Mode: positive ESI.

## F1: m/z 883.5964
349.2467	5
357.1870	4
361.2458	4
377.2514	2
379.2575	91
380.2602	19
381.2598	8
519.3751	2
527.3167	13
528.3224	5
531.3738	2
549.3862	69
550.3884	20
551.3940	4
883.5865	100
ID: [M+Na]+ of C45H84N2O13; a weak lead is CCCCCCCC(CC(=O)NC(CO)C(=O)NC(CO)CC(C)C)OC(=O)CC(CCCCCCC)OC(=O)CC(CCCCCCC)OC1OC(C)C(O)C(O)C1O or something close to it. Retention time: 261 s.
Candidates for C45H84N2O13 [M+Na]+, with the chance of each: CCCCCCCC(CC(=O)NC(CO)C(=O)NC(CO)CC(C)C)OC(=O)CC(CCCCCCC)OC(=O)CC(CCCCCCC)OC1OC(C)C(O)C(O)C1O, p=26%; not listed, p=74%

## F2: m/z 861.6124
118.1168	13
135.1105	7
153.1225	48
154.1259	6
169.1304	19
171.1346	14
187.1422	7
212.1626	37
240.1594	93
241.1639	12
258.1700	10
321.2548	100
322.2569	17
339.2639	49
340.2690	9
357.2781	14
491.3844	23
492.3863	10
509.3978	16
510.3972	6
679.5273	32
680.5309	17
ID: [M+H]+ of C45H84N2O13; a weak lead is CCCCCCCC(CC(=O)NC(CO)C(=O)NC(CO)CC(C)C)OC(=O)CC(CCCCCCC)OC(=O)CC(CCCCCCC)OC1OC(C)C(O)C(O)C1O or something close to it. Retention time: 261 s.
Candidates for C45H84N2O13 [M+H]+, with the chance of each: CCCCCCCC(CC(=O)NC(CO)C(=O)NC(CO)CC(C)C)OC(=O)CC(CCCCCCC)OC(=O)CC(CCCCCCC)OC1OC(C)C(O)C(O)C1O, p=11%; not listed, p=89%
Fragment ions: 187.1422 C9H19N2O2+; 212.1626 C12H22NO2+; 240.1594 C13H22NO3+; 258.1700 C13H24NO4+; 339.2639 C19H35N2O3+; 491.3844 C29H51N2O4+; 509.3978 C29H53N2O5+; 510.3972 C26H56NO8+

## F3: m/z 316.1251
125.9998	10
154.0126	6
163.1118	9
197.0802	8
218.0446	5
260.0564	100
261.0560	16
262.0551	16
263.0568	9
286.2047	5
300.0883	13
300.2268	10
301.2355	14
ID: Likely Bumetrizole, Cc1cc(-n2nc3ccc(Cl)cc3n2)c(O)c(C(C)(C)C)c1 (C17H18ClN3O, [M+H]+). Class: Azoles. This scan alone may not settle the call. Retention time: 288 s.
Candidates for C17H18ClN3O [M+H]+, with the chance of each: Bumetrizole, Cc1cc(-n2nc3ccc(Cl)cc3n2)c(O)c(C(C)(C)C)c1, p=79%; not listed, p=21%
Fragment ions: 163.1118 C11H15O+ (piece *c1cc(C)cc(C(C)(C)C)c1O); 260.0564 C13H11ClN3O+ (piece *c1cc(C)cc(-n2nc3ccc(Cl)cc3n2)c1O); 300.0883 C16H15ClN3O+ (loss of CH4)

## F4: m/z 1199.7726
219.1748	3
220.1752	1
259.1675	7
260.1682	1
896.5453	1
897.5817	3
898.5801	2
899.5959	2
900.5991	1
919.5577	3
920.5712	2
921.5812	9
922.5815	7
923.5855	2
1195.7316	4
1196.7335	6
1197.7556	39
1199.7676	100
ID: Best ion formula, uncertain: C73H108NaO12+. Retention time: 377 s.

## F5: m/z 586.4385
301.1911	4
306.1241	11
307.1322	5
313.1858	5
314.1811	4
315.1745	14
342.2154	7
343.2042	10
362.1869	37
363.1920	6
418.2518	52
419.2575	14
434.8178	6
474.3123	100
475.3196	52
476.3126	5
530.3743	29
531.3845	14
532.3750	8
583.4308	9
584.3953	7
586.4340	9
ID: Likely formula C36H60NO3P ([M+H]+, ion C36H61NO3P+). Class: Benzene and substituted derivatives. Retention time: 384 s.
Candidates for C36H60NO3P [M+H]+, with the chance of each: CCCCN(CCCC)P(=O)(Oc1ccc(C(C)(C)C)cc1C(C)(C)C)Oc1ccc(C(C)(C)C)cc1C(C)(C)C (in silico), p=11%; CC(C)(C)c1cc(C(C)(C)C)c(OP(N)(=O)Oc2c(C(C)(C)C)cc(C(C)(C)C)cc2C(C)(C)C)c(C(C)(C)C)c1 (in silico), p=3%; not listed, p=86%
Fragment ions: 342.2154 C18H33NO3P+; 362.1869 C20H29NO3P+; 418.2518 C24H37NO3P+; 474.3123 C28H45NO3P+; 530.3743 C32H53NO3P+ (loss of C4H8); 586.4340 C36H61NO3P+ precursor

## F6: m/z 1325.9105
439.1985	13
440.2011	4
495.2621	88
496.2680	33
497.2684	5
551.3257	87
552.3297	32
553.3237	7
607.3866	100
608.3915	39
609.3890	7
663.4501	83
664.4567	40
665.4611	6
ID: Composition C84H127O8P2+; not identified further. Another ion of the same compound would help confirm this. Much of the strong signal is not assigned to this ion. Retention time: 434 s.

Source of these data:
Species named by the depositors: Multiple
MS platform: micrOTOF-Q II
Preparation in this study: Ethyl acetate extracts of isolate cultures; LC-MS on micrOTOF-Q II.
Extract: ethyl acetate
Strain: isolate 201
